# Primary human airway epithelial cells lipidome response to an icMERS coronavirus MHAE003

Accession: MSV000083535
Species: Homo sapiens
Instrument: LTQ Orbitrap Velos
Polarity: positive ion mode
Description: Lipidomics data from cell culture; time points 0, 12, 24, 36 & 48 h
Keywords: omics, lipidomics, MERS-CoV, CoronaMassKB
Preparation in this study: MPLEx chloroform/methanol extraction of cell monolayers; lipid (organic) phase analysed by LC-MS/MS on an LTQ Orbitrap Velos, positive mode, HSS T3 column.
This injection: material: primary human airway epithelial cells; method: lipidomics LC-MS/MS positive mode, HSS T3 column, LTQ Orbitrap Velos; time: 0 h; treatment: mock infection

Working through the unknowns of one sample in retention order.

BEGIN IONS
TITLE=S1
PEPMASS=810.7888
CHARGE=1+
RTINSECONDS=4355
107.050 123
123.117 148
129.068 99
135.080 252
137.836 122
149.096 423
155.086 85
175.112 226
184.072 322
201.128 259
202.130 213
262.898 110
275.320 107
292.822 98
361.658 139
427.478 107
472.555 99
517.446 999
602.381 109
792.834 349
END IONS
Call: Fragments with one fitting formula: 155.086 C12H11+, 123.117 C9H15+.

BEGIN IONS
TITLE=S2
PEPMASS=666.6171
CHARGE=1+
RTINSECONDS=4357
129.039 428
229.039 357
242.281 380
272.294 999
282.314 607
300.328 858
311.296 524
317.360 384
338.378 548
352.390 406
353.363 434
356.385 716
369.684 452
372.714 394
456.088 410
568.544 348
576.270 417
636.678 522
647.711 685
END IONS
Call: Ion formula probably C45H80NO2+. This ion alone may not settle the call.

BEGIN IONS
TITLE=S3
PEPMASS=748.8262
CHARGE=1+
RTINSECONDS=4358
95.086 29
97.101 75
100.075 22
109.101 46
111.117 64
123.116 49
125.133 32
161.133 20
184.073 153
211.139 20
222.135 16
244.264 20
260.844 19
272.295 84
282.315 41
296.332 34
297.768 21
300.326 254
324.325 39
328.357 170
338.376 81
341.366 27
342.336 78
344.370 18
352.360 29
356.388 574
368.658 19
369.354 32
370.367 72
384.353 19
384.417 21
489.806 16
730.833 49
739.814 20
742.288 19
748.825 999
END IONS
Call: Candidate ion formulas, none certain: C51H106NO+ 0.65. Under C51H106NO+: fragments: 356.388 C23H50NO+, 338.376 C23H48N+, 328.357 C21H46NO+, 300.326 C19H42NO+, 296.332 C20H42N+, 282.315 C19H40N+, 272.295 C17H38NO+, 125.133 C9H17+, 123.116 C9H15+, 111.117 C8H15+, 109.101 C8H13+, 97.101 C7H13+, 95.086 C7H11+.

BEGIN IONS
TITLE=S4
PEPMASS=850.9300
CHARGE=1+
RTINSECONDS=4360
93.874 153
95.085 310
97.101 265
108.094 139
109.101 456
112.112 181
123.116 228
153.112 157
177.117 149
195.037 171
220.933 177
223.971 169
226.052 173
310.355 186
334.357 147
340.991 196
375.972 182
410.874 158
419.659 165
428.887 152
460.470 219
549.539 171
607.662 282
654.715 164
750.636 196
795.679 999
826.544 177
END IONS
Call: Fragments with one fitting formula: 112.112 C7H14N+, 109.101 C8H13+, 97.101 C7H13+, 95.085 C7H11+.

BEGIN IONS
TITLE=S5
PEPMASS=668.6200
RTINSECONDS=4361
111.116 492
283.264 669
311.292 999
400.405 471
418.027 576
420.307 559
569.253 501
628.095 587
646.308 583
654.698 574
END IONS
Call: Ion formula probably C41H82NO5+.

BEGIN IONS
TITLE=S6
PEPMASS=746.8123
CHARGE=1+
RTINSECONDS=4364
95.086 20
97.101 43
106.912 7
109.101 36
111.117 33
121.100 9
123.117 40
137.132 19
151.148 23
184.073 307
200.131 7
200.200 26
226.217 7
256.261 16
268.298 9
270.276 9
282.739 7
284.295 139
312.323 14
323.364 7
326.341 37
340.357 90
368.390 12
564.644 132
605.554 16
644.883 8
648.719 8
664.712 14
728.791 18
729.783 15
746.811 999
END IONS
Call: Fragments with one fitting formula: 151.148 C11H19+, 137.132 C10H17+, 123.117 C9H15+, 111.117 C8H15+, 109.101 C8H13+, 97.101 C7H13+, 95.086 C7H11+.

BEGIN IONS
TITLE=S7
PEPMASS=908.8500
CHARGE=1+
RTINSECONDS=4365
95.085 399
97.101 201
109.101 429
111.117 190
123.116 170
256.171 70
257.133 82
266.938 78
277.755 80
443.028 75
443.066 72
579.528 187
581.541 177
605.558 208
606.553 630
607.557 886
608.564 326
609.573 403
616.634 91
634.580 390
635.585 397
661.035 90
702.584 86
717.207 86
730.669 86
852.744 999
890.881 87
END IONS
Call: Fragments with one fitting formula: 123.116 C9H15+, 111.117 C8H15+, 109.101 C8H13+, 97.101 C7H13+, 95.085 C7H11+.

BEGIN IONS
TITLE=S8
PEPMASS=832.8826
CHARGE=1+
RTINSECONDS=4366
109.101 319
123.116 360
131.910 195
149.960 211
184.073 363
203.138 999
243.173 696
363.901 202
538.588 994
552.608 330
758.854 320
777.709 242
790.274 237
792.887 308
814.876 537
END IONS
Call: Neutral losses: H2O to 814.876. Fragments with one fitting formula: 123.116 C9H15+, 109.101 C8H13+.

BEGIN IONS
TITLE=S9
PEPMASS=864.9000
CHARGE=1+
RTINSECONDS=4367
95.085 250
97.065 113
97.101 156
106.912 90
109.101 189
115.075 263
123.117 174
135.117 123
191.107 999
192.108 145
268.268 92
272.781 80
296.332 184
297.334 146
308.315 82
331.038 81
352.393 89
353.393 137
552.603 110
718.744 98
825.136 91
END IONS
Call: Fragments with one fitting formula: 135.117 C10H15+, 123.117 C9H15+, 109.101 C8H13+, 97.101 C7H13+, 95.085 C7H11+.

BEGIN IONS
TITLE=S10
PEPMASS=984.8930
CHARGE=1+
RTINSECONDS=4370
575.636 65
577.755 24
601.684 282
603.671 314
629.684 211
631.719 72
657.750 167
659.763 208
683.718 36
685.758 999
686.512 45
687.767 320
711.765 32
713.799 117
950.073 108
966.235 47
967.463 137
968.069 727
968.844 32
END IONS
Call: Ion formula C63H118NO6+; adduct and structure open.

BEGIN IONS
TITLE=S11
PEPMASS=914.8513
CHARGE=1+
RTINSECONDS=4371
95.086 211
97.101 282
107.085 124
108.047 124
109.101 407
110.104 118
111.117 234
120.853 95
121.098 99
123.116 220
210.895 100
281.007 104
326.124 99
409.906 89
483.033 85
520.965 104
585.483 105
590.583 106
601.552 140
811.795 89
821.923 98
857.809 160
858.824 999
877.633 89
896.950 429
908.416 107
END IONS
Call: Ion formula probably C59H112NO5+. Estimated probability 0.84.
Ranked candidates for C59H111NO5 [M+H]+: CCCCCCC=CCC=CCCCCCCCC(=O)OCCCCCCCCC=CCCCCCC(=O)NC(CO)C(O)CCCCCCCCCCCCCCCCCCCCC (0.04); CCCCCC=CCCCCCCCC(=O)OCCCCCC=CC=CCCCCCCCCC(=O)NC(CO)C(O)CCCCCCCCCCCCCCCCCCCCCCC (0.03); CCCCC=CCC=CCCCCCCCC(=O)OCCCCCCC=CCCCCCCCCCC(=O)NC(CO)C(O)CCCCCCCCCCCCCCCCCCCCC (0.03); CCCCCCC=CCC=CCCCCCCCC(=O)OCCCCCCCCCC=CCCCCCCCC(=O)NC(CO)C(O)CCCCCCCCCCCCCCCCCC (0.03); CCCCC=CCCCCCCCC(=O)OCCCCCC=CC=CCCCCCCCCC(=O)NC(CO)C(O)CCCCCCCCCCCCCCCCCCCCCCCC (0.03); something else (0.84)
Assigned peaks: 858.824 C56H108NO4+ (loss of C3H4O); 811.795 C55H103O3+ (loss of C4H9NO2); 601.552 C40H73O3+; 590.583 C39H76NO2+; 123.116 C9H15+; 111.117 C8H15+; 109.101 C8H13+; 107.085 C8H11+; 97.101 C7H13+; 95.086 C7H11+

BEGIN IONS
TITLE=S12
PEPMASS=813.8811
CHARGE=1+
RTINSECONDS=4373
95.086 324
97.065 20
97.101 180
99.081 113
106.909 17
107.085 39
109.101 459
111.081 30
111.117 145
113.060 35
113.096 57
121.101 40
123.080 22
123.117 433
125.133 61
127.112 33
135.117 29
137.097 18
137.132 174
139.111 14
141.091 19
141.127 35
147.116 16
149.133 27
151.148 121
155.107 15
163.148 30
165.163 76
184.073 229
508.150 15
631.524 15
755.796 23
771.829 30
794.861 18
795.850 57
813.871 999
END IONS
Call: Fragments with one fitting formula: 165.163 C12H21+, 163.148 C12H19+, 151.148 C11H19+, 149.133 C11H17+, 137.132 C10H17+, 135.117 C10H15+, 125.133 C9H17+, 123.117 C9H15+, 121.101 C9H13+, 111.117 C8H15+, 111.081 C7H11O+, 109.101 C8H13+, 107.085 C8H11+, 97.101 C7H13+, 95.086 C7H11+.

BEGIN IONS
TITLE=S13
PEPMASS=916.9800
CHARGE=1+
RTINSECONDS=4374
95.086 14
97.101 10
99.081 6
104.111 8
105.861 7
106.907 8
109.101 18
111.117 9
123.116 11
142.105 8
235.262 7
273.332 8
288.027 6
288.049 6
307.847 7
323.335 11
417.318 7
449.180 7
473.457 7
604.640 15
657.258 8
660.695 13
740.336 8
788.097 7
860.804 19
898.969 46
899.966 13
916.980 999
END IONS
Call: Neutral losses: H2O to 898.969. Fragments with one fitting formula: 111.117 C8H15+, 109.101 C8H13+, 97.101 C7H13+, 95.086 C7H11+.

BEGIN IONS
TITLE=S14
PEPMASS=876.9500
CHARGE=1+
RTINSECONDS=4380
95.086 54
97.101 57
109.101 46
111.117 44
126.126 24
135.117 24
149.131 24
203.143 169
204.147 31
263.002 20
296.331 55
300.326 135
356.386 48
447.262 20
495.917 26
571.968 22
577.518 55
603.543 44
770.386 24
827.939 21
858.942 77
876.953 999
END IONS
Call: Neutral losses: H2O to 858.942. Fragments with one fitting formula: 135.117 C10H15+, 111.117 C8H15+, 109.101 C8H13+, 97.101 C7H13+, 95.086 C7H11+.

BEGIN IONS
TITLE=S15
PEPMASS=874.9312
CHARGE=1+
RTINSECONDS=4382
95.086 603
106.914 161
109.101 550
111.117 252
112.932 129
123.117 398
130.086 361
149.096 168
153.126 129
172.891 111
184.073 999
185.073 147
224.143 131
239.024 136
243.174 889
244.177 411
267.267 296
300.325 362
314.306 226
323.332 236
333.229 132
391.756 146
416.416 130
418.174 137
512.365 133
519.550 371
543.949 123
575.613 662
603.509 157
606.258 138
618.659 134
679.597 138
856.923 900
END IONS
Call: Neutral losses: H2O to 856.923. Fragments with one fitting formula: 123.117 C9H15+, 111.117 C8H15+, 109.101 C8H13+, 95.086 C7H11+.

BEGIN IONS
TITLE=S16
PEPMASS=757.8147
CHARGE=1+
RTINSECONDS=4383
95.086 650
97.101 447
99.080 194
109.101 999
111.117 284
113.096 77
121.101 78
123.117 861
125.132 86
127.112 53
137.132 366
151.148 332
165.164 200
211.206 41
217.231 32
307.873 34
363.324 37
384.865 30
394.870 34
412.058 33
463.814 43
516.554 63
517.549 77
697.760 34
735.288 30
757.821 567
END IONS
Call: Fragments with one fitting formula: 165.164 C12H21+, 151.148 C11H19+, 137.132 C10H17+, 125.132 C9H17+, 123.117 C9H15+, 121.101 C9H13+, 111.117 C8H15+, 109.101 C8H13+, 97.101 C7H13+, 95.086 C7H11+. Candidate ion formulas, none certain: C53H105O+ 0.44.
